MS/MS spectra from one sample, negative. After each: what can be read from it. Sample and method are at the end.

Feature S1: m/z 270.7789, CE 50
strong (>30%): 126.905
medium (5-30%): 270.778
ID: Reads as inorganic or metal-containing ion. (p = 0.65).

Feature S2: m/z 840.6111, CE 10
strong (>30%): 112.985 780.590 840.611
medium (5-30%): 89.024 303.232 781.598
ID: Neutral losses: C2H4O2 to 780.590. Peaks explained: 780.590 C45H83NO7P-, 303.232 C20H31O2-. The ion is C47H87NO9P-.

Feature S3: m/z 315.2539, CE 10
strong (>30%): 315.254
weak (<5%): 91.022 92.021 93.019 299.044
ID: Tentative composition C18H35O4-.

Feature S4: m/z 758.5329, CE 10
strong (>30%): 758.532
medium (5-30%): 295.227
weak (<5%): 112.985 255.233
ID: Main product ions: 295.227 C18H31O3-, 255.233 C16H31O2-. Likely the lipid PE 36:2;O (C41H78NO9P, [M-H]-). (p = 0.72).

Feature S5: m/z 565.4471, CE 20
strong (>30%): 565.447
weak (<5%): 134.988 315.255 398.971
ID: The ion is C34H61O6-. A better scan would help confirm this.

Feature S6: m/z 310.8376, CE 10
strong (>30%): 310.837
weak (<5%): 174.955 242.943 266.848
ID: Reads as inorganic or metal-containing ion. A better scan would help confirm this. (p = 0.78).

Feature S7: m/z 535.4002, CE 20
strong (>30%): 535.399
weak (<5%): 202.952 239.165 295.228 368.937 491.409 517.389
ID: Neutral losses: H2O to 517.389, CO2 to 491.409. Likely formula C32H56O6 ([M-H]-, ion C32H55O6-). A better scan would help confirm this. (p = 0.90).

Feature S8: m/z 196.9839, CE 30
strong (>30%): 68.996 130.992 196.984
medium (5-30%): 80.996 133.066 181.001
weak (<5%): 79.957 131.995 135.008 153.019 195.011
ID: Tentative composition C4F7O-. (p = 0.81).
Chance of each structure for C4HF7O [M-H]-: 1,1,2,3,4,4,4-heptafluorobut-2-en-1-ol, OC(F)(F)C(F)=C(F)C(F)(F)F: 5%; 1,1,2,2,3,4,4-heptafluorobut-3-en-1-ol, OC(F)(F)C(F)(F)C(F)=C(F)F: 3%; OC(F)(C(F)=C(F)F)C(F)(F)F (in silico): 3%; something else: 89%

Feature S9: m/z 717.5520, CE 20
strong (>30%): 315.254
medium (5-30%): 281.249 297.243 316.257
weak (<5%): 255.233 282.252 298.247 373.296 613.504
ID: Tentative composition C40H77O10-. A better scan would help confirm this. (p = 0.83).

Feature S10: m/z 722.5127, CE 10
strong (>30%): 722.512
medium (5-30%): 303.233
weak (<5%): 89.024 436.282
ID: Likely formula C41H74NO7P ([M-H]-, ion C41H73NO7P-). (p = 0.90).

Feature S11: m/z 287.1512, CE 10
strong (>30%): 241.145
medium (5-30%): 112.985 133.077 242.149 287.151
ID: Neutral losses: CH2O2 to 241.145. Fragments with one fitting formula: 133.077 C8H9N2-. Tentative formulas, best first: C15H19N4O2-, score 0.67.

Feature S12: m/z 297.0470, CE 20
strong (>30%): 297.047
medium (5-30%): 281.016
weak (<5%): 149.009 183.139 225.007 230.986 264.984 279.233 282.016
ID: Tentative formulas, best first: C9H13O11-, score 0.26.

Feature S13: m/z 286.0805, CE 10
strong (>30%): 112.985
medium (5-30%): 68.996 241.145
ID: Tentative formulas, best first: C12H11F3N3O2-, score 0.31.

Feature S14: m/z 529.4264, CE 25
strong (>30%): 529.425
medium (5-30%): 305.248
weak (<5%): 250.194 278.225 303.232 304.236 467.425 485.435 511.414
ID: Neutral losses: H2O to 511.414, CO2 to 485.435. Main product ions: 511.414 C34H55O3-, 485.435 C33H57O2-, 467.425 C33H55O-, 305.248 C20H33O2-, 303.232 C20H31O2-. A weak lead: FA 34:5;O2, C34H58O4, [M-H]-. (p = 0.56).

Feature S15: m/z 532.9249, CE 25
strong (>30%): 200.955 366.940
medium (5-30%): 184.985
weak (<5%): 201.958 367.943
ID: Reads as inorganic or metal-containing ion. (p = 0.80).

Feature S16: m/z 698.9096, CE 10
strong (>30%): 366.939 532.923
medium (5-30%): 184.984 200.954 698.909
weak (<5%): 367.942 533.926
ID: Reads as inorganic or metal-containing ion. (p = 0.80).

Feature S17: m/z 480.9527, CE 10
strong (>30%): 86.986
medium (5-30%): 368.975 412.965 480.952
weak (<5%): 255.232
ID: Reads as inorganic or metal-containing ion. (p = 0.80).

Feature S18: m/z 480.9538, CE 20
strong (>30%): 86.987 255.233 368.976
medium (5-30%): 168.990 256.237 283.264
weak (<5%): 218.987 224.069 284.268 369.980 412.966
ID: Reads as inorganic or metal-containing ion. (p = 0.80).

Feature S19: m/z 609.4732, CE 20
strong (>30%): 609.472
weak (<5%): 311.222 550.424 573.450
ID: Neutral losses: 2 H2O to 573.450. Tentative composition C36H65O7-. (p = 0.90).

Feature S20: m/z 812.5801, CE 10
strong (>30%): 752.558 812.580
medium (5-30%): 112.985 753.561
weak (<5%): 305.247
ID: Neutral losses: C2H4O2 to 752.558. A weak lead: PE O-38:4, C43H80NO7P, [M+CH3COO]-. (p = 0.65).

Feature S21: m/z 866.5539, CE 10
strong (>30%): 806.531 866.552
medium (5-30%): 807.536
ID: Neutral losses: C2H4O2 to 806.531. Tentative composition C49H76N3O10-. (p = 0.61).

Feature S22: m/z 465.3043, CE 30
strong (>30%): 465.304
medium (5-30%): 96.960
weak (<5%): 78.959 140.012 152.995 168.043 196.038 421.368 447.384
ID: [M-H]- of C27H46O4S; probably cholesterol sulfate, CC(C)CCCC(C)C1CCC2C3CC=C4CC(OS(=O)(=O)O)CCC4(C)C3CCC12C or a near isomer. (p = 0.79).
Chance of each structure for C27H46O4S [M-H]-: cholesterol sulfate, CC(C)CCCC(C)C1CCC2C3CC=C4CC(OS(=O)(=O)O)CCC4(C)C3CCC12C: 49%; CC(CCC(C)(C)C)C1CCC2C3CC=C4CC(OS(=O)(=O)O)CCC4(C)C3CCC12C: 11%; CC(C)CCCC(C)C1CC2C3CC=C4CC(OS(=O)(=O)O)CCC4(C)C3CCC2(C)C1: 4%; something else: 36%

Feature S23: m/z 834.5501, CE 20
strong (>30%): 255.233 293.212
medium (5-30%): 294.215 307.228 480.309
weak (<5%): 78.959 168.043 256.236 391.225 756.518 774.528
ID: Likely the lipid PC 34:2;O2 (C42H80NO10P, [M+HCOO]-). (p = 0.89).

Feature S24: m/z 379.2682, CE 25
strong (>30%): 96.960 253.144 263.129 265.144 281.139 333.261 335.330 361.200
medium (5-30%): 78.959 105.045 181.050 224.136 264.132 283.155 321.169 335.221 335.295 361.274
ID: Neutral losses: CH2O2 to 333.261. Fragments with one fitting formula: 105.045 C6H5N2-.

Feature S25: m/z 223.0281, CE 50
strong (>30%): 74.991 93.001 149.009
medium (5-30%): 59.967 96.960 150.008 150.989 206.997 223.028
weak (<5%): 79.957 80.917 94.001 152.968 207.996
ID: Tentative formulas, best first: C7H11O6S-, score 0.90. Top candidate: [M-H]- of C7H12O6S.

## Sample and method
Source given for the study: Homo sapiens
Dataset: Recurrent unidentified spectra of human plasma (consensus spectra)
